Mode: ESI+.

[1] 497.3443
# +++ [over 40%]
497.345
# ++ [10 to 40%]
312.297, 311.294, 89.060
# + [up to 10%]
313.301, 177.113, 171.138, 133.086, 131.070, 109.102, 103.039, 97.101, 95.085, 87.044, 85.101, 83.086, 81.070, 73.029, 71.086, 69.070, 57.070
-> C26H50NaO7+; most likely C26H50O7 as [M+Na]+. No structure assigned. (p = 0.75). Retention 8.3 min.
Assigned peaks: 497.345 = precursor; 311.294 = C20H39O2+; 171.138 = C10H19O2+; 103.039 = C4H7O3+; 95.085 = C7H11+; 87.044 = C4H7O2+; 71.086 = C5H11+; 57.070 = C4H9+

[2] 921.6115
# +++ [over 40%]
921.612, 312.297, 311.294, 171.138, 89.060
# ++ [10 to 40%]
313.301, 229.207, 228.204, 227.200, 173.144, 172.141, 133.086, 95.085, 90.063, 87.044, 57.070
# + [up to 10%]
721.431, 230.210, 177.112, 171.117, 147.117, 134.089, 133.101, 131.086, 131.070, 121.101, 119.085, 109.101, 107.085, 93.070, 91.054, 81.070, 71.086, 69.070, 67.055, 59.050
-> C46H90NaO16+; most likely C46H90O16 as [M+Na]+. No structure assigned. This ion alone may not settle the call. (p = 0.89). Retention 8.3 min.
Assigned peaks: 921.612 = precursor; 721.431 = C34H66NaO14+; 311.294 = C20H39O2+; 227.200 = C14H27O2+; 177.112 = C8H17O4+; 171.138 = C10H19O2+; 171.117 = C13H15+; 147.117 = C11H15+; 133.101 = C10H13+; 133.086 = C6H13O3+; 131.086 = C10H11+; 131.070 = C6H11O3+; 121.101 = C9H13+; 119.085 = C9H11+; 109.101 = C8H13+; 107.085 = C8H11+; 95.085 = C7H11+; 93.070 = C7H9+; 91.054 = C7H7+; 89.060 = C4H9O2+; 87.044 = C4H7O2+; 81.070 = C6H9+; 71.086 = C5H11+; 69.070 = C5H9+; 67.055 = C5H7+; 59.050 = C3H7O+; 57.070 = C4H9+

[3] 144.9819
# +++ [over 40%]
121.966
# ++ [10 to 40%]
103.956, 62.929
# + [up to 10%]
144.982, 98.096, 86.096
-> Likely inorganic or metal-containing ion. (p = 0.80). Retention 8.3 min.

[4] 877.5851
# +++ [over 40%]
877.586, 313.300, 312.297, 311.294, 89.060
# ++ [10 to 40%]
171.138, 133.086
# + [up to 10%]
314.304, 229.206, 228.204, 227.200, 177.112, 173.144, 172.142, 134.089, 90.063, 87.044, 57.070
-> Best ion formula, uncertain: C44H86NaO15+. This ion alone may not settle the call. (p = 0.85). Retention 8.3 min.
Assigned peaks: 877.586 = precursor; 311.294 = C20H39O2+; 227.200 = C14H27O2+; 177.112 = C8H17O4+; 171.138 = C10H19O2+; 133.086 = C6H13O3+; 89.060 = C4H9O2+; 87.044 = C4H7O2+; 57.070 = C4H9+

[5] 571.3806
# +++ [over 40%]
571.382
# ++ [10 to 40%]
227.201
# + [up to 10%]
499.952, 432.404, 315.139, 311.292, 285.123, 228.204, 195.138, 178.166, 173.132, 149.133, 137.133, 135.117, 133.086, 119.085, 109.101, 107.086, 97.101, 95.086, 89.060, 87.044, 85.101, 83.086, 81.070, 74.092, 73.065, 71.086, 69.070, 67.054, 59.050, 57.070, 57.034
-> Small ions: 173.132 C13H17+, 149.133 C11H17+, 137.133 C10H17+, 135.117 C10H15+, 133.086 C6H13O3+, 119.085 C9H11+, 109.101 C8H13+, 107.086 C8H11+, 97.101 C7H13+, 95.086 C7H11+, 89.060 C4H9O2+, 87.044 C4H7O2+, 85.101 C6H13+, 83.086 C6H11+, 81.070 C6H9+, 73.065 C4H9O+, 71.086 C5H11+, 69.070 C5H9+, 67.054 C5H7+, 59.050 C3H7O+, 57.070 C4H9+, 57.034 C3H5O+. Possible markers: 133.086 (polyethylene glycol unit), 89.060 (polyethylene glycol unit). Formula: undetermined. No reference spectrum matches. Retention 8.4 min.

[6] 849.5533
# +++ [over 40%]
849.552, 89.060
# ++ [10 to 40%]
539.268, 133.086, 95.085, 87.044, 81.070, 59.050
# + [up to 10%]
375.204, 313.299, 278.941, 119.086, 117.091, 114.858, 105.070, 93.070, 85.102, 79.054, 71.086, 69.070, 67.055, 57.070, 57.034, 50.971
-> C42H82NaO15+; most likely C42H82O15 as [M+Na]+. No structure assigned. (p = 0.88). Retention 8.4 min.
Assigned peaks: 849.552 = precursor; 133.086 = C6H13O3+; 119.086 = C9H11+; 117.091 = C6H13O2+; 105.070 = C8H9+; 95.085 = C7H11+; 93.070 = C7H9+; 89.060 = C4H9O2+; 87.044 = C4H7O2+; 85.102 = C6H13+; 81.070 = C6H9+; 79.054 = C6H7+; 71.086 = C5H11+; 69.070 = C5H9+; 67.055 = C5H7+; 59.050 = C3H7O+; 57.070 = C4H9+; 57.034 = C3H5O+
Ranked candidates for C42H82O15 [M+Na]+: CCCCCCCCCCCCCCCCCC(=O)OCCOCCOCCOCCOCCOCCOCCOCCOCCOCCOCCOCC(=O)O: 49%; other: 51%

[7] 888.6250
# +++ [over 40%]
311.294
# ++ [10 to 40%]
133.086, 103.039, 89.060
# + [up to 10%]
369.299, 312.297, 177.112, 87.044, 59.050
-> Tentatively CCCCCCCCCCCCCCCCCC(=O)OCCOCCOCCOCCOCCOCCOCCOCCOCCOCCOCCOCCOCC(=O)O or a related isomer (C44H86O16, [M+NH4]+). (p = 0.68). Retention 8.4 min.
Assigned peaks: 311.294 = C20H39O2+; 133.086 = C6H13O3+; 103.039 = C4H7O3+; 89.060 = C4H9O2+; 87.044 = C4H7O2+
Ranked candidates for C44H86O16 [M+NH4]+: CCCCCCCCCCCCCCCCCC(=O)OCCOCCOCCOCCOCCOCCOCCOCCOCCOCCOCCOCCOCC(=O)O: 68%; other: 32%

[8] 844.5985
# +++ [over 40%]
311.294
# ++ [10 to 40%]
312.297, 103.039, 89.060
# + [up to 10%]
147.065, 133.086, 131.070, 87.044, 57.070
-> Tentatively CCCCCCCCCCCCCCCCCC(=O)OCCOCCOCCOCCOCCOCCOCCOCCOCCOCCOCCOCC(=O)O or a related isomer (C42H82O15, [M+NH4]+). (p = 0.69). Retention 8.4 min.
Assigned peaks: 311.294 = C20H39O2+; 133.086 = C6H13O3+; 103.039 = C4H7O3+; 89.060 = C4H9O2+; 87.044 = C4H7O2+
Ranked candidates for C42H82O15 [M+NH4]+: CCCCCCCCCCCCCCCCCC(=O)OCCOCCOCCOCCOCCOCCOCCOCCOCCOCCOCCOCC(=O)O: 69%; other: 31%

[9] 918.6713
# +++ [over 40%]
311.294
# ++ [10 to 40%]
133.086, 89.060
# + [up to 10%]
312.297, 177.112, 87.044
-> Likely CCCCCCCCCCCCCCCCCC(=O)OCCOCCOCCOCCOCCOCCOCCOCCOCCOCCOCCOCCOCCOCCO or a close isomer (C46H92O16, [M+NH4]+). (p = 0.70). Retention 8.4 min.
Assigned peaks: 311.294 = C20H39O2+; 133.086 = C6H13O3+; 89.060 = C4H9O2+; 87.044 = C4H7O2+
Ranked candidates for C46H92O16 [M+NH4]+: CCCCCCCCCCCCCCCCCC(=O)OCCOCCOCCOCCOCCOCCOCCOCCOCCOCCOCCOCCOCCOCCO: 70%; other: 30%

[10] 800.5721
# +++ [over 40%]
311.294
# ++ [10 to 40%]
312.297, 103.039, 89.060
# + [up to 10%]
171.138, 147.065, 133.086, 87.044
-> Likely CCCCCCCCCCCCCCCCCC(=O)OCCOCCOCCOCCOCCOCCOCCOCCOCCOCCOCC(=O)O or a close isomer (C40H78O14, [M+NH4]+). (p = 0.74). Retention 8.4 min.
Assigned peaks: 311.294 = C20H39O2+; 133.086 = C6H13O3+; 103.039 = C4H7O3+; 89.060 = C4H9O2+; 87.044 = C4H7O2+
Ranked candidates for C40H78O14 [M+NH4]+: CCCCCCCCCCCCCCCCCC(=O)OCCOCCOCCOCCOCCOCCOCCOCCOCCOCCOCC(=O)O: 74%; other: 26%

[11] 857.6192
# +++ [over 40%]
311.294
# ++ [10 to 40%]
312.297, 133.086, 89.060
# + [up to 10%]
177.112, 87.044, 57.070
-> Best ion formula, uncertain: C44H89O15+. (p = 0.73). Retention 8.4 min.
Assigned peaks: 311.294 = C20H39O2+; 133.086 = C6H13O3+; 89.060 = C4H9O2+

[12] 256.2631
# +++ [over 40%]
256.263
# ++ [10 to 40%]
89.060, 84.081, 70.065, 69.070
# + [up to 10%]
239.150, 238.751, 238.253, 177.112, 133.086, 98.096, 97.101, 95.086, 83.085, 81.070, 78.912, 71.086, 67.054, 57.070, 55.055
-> C16H34NO+; most likely C16H33NO as [M+H]+. No structure assigned. (p = 0.71). Retention 8.4 min.
Assigned peaks: 256.263 = precursor; 238.253 = C16H32N+ (loss of H2O); 98.096 = C6H12N+; 97.101 = C7H13+; 95.086 = C7H11+; 84.081 = C5H10N+; 83.085 = C6H11+; 81.070 = C6H9+; 71.086 = C5H11+; 70.065 = C4H8N+; 69.070 = C5H9+; 67.054 = C5H7+; 57.070 = C4H9+; 55.055 = C4H7+

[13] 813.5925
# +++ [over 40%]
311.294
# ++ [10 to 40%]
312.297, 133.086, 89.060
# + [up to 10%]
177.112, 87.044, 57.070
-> Tentatively CCCCCCCCCCCCCCCCCC(=O)OCCOCCOCCOCCOCCOCCOCCOCCOCCOCCOCCOCCO or a related isomer (C42H84O14, [M+H]+). (p = 0.68). Retention 8.4 min.
Assigned peaks: 311.294 = C20H39O2+; 133.086 = C6H13O3+; 89.060 = C4H9O2+
Ranked candidates for C42H84O14 [M+H]+: CCCCCCCCCCCCCCCCCC(=O)OCCOCCOCCOCCOCCOCCOCCOCCOCCOCCOCCOCCO: 68%; other: 32%

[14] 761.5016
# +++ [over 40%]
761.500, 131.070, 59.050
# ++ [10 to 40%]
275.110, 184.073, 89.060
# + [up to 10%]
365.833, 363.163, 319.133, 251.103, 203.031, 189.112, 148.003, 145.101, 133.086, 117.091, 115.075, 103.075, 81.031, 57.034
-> Tentatively CCCCCCCCCCCCCCCCCC(=O)OCCOCCOCCOCCOCCOCCOCCOCCOCCOCC(=O)O or a related isomer (C38H74O13, [M+Na]+). A better scan would help confirm this. (p = 0.69). Retention 8.4 min.
Assigned peaks: 761.500 = precursor; 363.163 = C14H28NaO9+; 319.133 = C21H19O3+; 275.110 = C10H20NaO7+; 189.112 = C9H17O4+; 184.073 = C9H12O4+•; 145.101 = C11H13+; 133.086 = C6H13O3+; 131.070 = C6H11O3+; 117.091 = C6H13O2+; 115.075 = C6H11O2+; 103.075 = C5H11O2+; 89.060 = C4H9O2+; 81.031 = C3H6NaO+; 59.050 = C3H7O+; 57.034 = C3H5O+
Ranked candidates for C38H74O13 [M+Na]+: CCCCCCCCCCCCCCCCCC(=O)OCCOCCOCCOCCOCCOCCOCCOCCOCCOCC(=O)O: 69%; other: 31%

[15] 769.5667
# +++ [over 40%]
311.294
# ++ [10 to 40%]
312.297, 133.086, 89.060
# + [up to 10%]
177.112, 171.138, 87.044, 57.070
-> Tentatively CCCCCCCCCCCCCCCCCC(=O)OCCOCCOCCOCCOCCOCCOCCOCCOCCOCCOCCO or a related isomer (C40H80O13, [M+H]+). (p = 0.67). Retention 8.4 min.
Assigned peaks: 311.294 = C20H39O2+; 133.086 = C6H13O3+; 89.060 = C4H9O2+
Ranked candidates for C40H80O13 [M+H]+: CCCCCCCCCCCCCCCCCC(=O)OCCOCCOCCOCCOCCOCCOCCOCCOCCOCCOCCO: 67%; other: 33%

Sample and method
Source: Homo sapiens
Instrument: Q Exactive
Study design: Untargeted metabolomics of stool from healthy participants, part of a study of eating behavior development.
Material: stool
Method: C18 RP-UHPLC, Q Exactive, positive mode
Extract: ethanol-water (9:1)
Clinical group: healthy
Title: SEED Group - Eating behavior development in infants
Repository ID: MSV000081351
